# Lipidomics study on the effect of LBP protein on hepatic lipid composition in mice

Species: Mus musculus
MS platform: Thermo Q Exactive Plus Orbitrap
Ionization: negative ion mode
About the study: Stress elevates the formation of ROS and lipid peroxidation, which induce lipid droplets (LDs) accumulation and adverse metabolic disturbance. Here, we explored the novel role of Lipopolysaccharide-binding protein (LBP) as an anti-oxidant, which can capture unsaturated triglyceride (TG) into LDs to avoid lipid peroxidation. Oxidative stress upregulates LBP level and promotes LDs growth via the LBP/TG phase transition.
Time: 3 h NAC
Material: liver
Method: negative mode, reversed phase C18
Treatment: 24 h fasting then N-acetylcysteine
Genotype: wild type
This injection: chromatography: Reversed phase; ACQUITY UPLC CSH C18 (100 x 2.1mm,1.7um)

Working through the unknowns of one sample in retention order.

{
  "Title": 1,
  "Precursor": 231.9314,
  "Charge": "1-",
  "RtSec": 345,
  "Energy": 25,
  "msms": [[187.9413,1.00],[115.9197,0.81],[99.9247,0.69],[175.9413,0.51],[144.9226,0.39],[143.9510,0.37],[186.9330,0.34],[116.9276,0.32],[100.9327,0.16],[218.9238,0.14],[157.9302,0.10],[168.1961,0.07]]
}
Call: Reads as inorganic or metal-containing ion. Confidence 0.80.

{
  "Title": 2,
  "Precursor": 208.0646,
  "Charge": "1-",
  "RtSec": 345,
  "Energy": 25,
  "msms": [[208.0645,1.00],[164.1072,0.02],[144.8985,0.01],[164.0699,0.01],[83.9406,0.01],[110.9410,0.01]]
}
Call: Ion formula probably C7H14NO4S-. A better scan would help confirm this.

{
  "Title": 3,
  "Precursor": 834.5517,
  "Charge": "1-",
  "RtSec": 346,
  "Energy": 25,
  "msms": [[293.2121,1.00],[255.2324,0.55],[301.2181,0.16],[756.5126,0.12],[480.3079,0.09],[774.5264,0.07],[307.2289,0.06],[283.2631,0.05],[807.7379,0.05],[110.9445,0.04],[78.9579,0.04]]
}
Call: Probably PC 34:2;O2, C42H80NO10P, as [M+HCOO]-. Confidence 0.89.

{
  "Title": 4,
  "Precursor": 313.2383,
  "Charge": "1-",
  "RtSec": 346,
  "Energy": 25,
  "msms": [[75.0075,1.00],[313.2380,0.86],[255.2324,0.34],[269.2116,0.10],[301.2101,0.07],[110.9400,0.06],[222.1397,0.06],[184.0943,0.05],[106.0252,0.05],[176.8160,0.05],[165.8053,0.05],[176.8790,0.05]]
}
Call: Likely formula C18H34O4 ([M-H]-, ion C18H33O4-).

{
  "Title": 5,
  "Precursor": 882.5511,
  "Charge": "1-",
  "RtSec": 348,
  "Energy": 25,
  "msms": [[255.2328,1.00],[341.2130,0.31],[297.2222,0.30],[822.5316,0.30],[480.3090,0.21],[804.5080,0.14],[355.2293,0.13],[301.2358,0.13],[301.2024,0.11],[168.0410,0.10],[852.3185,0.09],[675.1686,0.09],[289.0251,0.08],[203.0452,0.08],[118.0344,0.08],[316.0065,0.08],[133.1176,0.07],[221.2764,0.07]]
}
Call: Probably PC 38:6;O2, C46H80NO10P, as [M+HCOO]-. Confidence 0.88.

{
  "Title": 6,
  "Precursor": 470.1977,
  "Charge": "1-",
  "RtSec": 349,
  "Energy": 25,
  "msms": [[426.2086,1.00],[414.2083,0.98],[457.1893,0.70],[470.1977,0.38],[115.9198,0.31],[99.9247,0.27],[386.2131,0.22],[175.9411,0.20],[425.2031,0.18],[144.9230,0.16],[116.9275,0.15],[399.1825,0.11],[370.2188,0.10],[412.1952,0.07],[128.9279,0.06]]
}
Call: Ion formula probably C29H28NO5-.

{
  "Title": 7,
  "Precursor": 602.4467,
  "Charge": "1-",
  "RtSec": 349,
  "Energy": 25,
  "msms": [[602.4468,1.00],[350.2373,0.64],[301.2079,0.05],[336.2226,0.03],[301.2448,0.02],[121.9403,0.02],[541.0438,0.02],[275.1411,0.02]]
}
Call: Ion formula probably C33H64NO6S-. Confidence 0.76.

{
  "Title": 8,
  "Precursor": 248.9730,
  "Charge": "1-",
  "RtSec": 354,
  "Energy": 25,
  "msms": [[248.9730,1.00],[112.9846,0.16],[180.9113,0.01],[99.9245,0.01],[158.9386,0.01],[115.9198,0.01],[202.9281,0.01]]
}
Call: Reads as inorganic or metal-containing ion. Confidence 0.80.
